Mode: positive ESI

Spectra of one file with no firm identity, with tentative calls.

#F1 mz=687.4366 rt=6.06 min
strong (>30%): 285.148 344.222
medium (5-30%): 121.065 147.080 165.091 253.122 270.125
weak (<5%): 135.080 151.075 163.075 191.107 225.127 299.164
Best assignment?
Ion formula probably C42H59N2O6+. A better scan would help confirm this. Estimated probability 0.84.
Assigned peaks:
- 121.065 C8H9O+
- 147.080 C10H11O+
- 163.075 C10H11O2+
- 165.091 C10H13O2+
- 253.122 C17H17O2+
- 285.148 C18H21O3+
- 299.164 C19H23O3+
- 344.222 C21H30NO3+
Ranked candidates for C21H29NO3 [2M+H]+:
- 30% Piperolein B, O=C(CCCCCCC=Cc1ccc2c(c1)OCO2)N1CCCCC1
- 70% other

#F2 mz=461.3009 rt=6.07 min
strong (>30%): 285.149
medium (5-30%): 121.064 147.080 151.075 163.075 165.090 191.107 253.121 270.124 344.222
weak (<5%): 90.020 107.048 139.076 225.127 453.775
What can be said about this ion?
Small ions: 121.064 C8H9O+. Tentative formulas, best first: C26H41N2O5+, score 0.44.

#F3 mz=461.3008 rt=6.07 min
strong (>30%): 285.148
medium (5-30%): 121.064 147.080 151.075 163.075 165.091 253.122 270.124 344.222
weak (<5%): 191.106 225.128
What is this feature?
Small ions: 165.091 C10H13O2+, 151.075 C9H11O2+, 121.064 C8H9O+. Tentative formulas, best first: C26H41N2O5+, score 0.29.

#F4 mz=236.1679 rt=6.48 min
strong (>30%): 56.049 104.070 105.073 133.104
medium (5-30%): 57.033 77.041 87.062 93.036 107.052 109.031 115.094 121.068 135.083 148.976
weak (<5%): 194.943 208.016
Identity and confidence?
Tentative formulas, best first: C11H26NO2S+, score 0.75. If right, neutral C11H25NO2S, [M+H]+. If C11H26NO2S+: fragments: 135.083 C6H15OS+, 133.104 C7H17S+, 121.068 C5H13OS+, 109.031 C3H9O2S+, 107.052 C4H11OS+, 105.073 C5H13S+, 104.070 C4H10NO2+, 93.036 C3H9OS+, 77.041 C3H9S+, 57.033 C3H5O+, 56.049 C3H6N+.

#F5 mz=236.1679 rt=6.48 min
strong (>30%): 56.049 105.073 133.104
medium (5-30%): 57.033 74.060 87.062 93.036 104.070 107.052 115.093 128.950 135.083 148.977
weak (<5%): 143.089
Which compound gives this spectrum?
Tentative formulas, best first: C11H26NO2S+, score 0.76. If right, neutral C11H25NO2S, [M+H]+. If C11H26NO2S+: assigned ions: 143.089 C8H15S+, 135.083 C6H15OS+, 133.104 C7H17S+, 107.052 C4H11OS+, 105.073 C5H13S+, 104.070 C4H10NO2+, 93.036 C3H9OS+, 74.060 C3H8NO+, 57.033 C3H5O+, 56.049 C3H6N+.

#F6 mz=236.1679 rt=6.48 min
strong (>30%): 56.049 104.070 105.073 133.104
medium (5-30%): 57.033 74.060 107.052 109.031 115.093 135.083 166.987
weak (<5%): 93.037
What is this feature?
Tentative formulas, best first: C11H26NO2S+, score 0.77. If right, neutral C11H25NO2S, [M+H]+. If C11H26NO2S+: main product ions: 135.083 C6H15OS+, 133.104 C7H17S+, 109.031 C3H9O2S+, 107.052 C4H11OS+, 105.073 C5H13S+, 104.070 C4H10NO2+, 93.037 C3H9OS+, 74.060 C3H8NO+, 57.033 C3H5O+, 56.049 C3H6N+.

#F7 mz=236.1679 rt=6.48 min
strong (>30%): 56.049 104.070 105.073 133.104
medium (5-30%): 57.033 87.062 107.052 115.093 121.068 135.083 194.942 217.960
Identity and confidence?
Tentative formulas, best first: C11H26NO2S+, score 0.74. If right, neutral C11H25NO2S, [M+H]+. If C11H26NO2S+: main product ions: 135.083 C6H15OS+, 133.104 C7H17S+, 121.068 C5H13OS+, 107.052 C4H11OS+, 105.073 C5H13S+, 104.070 C4H10NO2+, 57.033 C3H5O+, 56.049 C3H6N+.

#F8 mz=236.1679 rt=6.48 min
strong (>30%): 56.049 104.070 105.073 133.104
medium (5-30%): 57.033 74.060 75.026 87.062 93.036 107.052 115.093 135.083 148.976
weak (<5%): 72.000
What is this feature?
Tentative formulas, best first: C11H26NO2S+, score 0.74. If right, neutral C11H25NO2S, [M+H]+. If C11H26NO2S+: fragments: 135.083 C6H15OS+, 133.104 C7H17S+, 107.052 C4H11OS+, 105.073 C5H13S+, 104.070 C4H10NO2+, 93.036 C3H9OS+, 75.026 C3H7S+, 74.060 C3H8NO+, 57.033 C3H5O+, 56.049 C3H6N+.

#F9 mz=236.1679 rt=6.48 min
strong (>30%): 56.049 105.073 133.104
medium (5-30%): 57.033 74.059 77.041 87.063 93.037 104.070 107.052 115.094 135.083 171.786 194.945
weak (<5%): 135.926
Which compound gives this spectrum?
Tentative formulas, best first: C11H26NO2S+, score 0.73. If right, neutral C11H25NO2S, [M+H]+. If C11H26NO2S+: peaks explained: 135.083 C6H15OS+, 133.104 C7H17S+, 107.052 C4H11OS+, 105.073 C5H13S+, 104.070 C4H10NO2+, 93.037 C3H9OS+, 77.041 C3H9S+, 74.059 C3H8NO+, 57.033 C3H5O+, 56.049 C3H6N+.

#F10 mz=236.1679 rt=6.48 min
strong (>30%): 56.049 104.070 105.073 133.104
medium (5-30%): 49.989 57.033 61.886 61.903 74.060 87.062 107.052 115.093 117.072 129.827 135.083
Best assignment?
Tentative formulas, best first: C11H26NO2S+, score 0.64. If right, neutral C11H25NO2S, [M+H]+. If C11H26NO2S+: fragment formulas: 135.083 C6H15OS+, 133.104 C7H17S+, 117.072 C6H13S+, 107.052 C4H11OS+, 105.073 C5H13S+, 104.070 C4H10NO2+, 74.060 C3H8NO+, 57.033 C3H5O+, 56.049 C3H6N+.

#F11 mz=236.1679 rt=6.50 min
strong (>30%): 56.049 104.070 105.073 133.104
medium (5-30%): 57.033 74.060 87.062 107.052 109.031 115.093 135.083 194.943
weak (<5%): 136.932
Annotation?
Tentative formulas, best first: C11H26NO2S+, score 0.73. If right, neutral C11H25NO2S, [M+H]+. If C11H26NO2S+: peaks explained: 135.083 C6H15OS+, 133.104 C7H17S+, 109.031 C3H9O2S+, 107.052 C4H11OS+, 105.073 C5H13S+, 104.070 C4H10NO2+, 74.060 C3H8NO+, 57.033 C3H5O+, 56.049 C3H6N+.

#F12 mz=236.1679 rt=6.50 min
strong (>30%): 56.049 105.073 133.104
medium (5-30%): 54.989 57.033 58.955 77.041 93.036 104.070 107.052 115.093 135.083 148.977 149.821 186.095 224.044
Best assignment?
Tentative formulas, best first: C11H26NO2S+, score 0.73. If right, neutral C11H25NO2S, [M+H]+. If C11H26NO2S+: peaks explained: 135.083 C6H15OS+, 133.104 C7H17S+, 107.052 C4H11OS+, 105.073 C5H13S+, 104.070 C4H10NO2+, 93.036 C3H9OS+, 77.041 C3H9S+, 57.033 C3H5O+, 56.049 C3H6N+.

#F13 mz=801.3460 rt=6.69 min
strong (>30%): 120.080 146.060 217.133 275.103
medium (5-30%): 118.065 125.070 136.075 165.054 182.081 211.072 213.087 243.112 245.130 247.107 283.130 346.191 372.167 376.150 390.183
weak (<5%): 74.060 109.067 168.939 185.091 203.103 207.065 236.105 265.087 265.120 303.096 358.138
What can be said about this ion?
Small ions: 136.075 C8H10NO+, 120.080 C8H10N+, 118.065 C8H8N+. Possible markers: 136.075 (tyrosine immonium), 120.080 (phenylalanine immonium).

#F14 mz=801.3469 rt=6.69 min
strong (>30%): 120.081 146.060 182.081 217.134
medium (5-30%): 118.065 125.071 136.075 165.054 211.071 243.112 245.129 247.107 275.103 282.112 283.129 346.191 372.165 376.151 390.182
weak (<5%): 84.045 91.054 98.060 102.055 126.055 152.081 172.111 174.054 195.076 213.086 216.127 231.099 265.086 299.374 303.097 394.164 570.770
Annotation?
Small ions: 136.075 C8H10NO+, 125.071 C6H9N2O+, 120.081 C8H10N+, 118.065 C8H8N+. Possible markers: 136.075 (tyrosine immonium), 120.081 (phenylalanine immonium).

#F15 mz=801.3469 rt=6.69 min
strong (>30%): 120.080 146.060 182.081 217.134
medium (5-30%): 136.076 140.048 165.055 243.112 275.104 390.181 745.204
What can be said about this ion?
Small ions: 136.076 C8H10NO+, 120.080 C8H10N+. Possible markers: 136.076 (tyrosine immonium), 120.080 (phenylalanine immonium).

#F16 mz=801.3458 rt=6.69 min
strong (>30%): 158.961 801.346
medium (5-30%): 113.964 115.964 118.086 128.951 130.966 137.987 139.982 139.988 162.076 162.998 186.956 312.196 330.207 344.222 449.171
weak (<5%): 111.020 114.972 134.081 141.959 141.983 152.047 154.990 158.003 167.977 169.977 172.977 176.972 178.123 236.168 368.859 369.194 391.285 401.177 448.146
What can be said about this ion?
Small ions: 162.076 C6H12NO4+, 134.081 C5H12NO3+, 118.086 C5H12NO2+.
